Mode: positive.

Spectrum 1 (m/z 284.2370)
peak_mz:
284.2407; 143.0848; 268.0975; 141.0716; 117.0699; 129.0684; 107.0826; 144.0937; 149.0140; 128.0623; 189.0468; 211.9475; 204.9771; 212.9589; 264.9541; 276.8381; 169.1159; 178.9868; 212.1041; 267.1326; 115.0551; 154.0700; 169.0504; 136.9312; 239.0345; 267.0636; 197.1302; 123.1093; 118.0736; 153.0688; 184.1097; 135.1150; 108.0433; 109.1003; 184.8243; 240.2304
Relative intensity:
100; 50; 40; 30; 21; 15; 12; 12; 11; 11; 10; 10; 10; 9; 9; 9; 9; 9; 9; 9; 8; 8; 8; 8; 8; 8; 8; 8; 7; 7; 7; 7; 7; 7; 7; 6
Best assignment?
By mass alone: 117.0699 C9H9+, 115.0551 C9H7+. Observed at 3.9 min.

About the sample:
MS platform: maXis
Study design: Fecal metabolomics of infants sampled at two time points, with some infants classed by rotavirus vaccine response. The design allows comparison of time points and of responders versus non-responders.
Run type: pooled QC
Project: CMI - UVA Fecal Metabolomics 10.11.2018
Repository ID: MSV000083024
